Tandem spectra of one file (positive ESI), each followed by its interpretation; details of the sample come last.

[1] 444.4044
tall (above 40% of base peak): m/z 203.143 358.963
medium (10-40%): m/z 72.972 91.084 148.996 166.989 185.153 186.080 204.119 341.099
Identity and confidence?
Composition C26H54NO4+; not identified further. This scan alone may not settle the call. Some main peaks are unassigned, so the spectrum may be mixed. It comes off at 6.2 min.

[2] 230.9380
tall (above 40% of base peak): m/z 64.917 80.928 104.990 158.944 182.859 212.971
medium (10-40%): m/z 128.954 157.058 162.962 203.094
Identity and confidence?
Unassigned. It comes off at 6.2 min.

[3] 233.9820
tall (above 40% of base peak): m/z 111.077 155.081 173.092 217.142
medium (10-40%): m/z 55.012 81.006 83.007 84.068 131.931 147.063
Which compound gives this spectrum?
No annotation. It comes off at 6.2 min.

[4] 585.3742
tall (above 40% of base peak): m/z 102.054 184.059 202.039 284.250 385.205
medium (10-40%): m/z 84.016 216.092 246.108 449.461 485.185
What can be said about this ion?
Unassigned. It comes off at 6.2 min.

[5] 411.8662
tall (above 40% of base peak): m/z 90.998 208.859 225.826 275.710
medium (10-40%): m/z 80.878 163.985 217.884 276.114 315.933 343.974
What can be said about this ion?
Reads as inorganic or metal-containing ion. It comes off at 6.2 min.

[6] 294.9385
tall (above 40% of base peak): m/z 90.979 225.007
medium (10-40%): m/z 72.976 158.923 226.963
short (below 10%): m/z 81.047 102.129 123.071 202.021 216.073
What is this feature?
Probably not a sample metabolite as such: salt cluster ion, C4O4F6Na3+. This scan alone may not settle the call. It comes off at 6.2 min.

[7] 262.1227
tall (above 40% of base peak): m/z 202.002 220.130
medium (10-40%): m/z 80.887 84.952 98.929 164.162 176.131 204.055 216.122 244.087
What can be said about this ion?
No confident match or formula. It comes off at 6.2 min.

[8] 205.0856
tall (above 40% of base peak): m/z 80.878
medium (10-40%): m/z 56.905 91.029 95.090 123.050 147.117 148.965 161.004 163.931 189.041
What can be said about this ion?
No confident match or formula. It comes off at 6.2 min.

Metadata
Organism or sample type: Homo sapiens
MS platform: Orbitrap Eclipse
Method: MS/MS in quadrupole linear ion trap
Material: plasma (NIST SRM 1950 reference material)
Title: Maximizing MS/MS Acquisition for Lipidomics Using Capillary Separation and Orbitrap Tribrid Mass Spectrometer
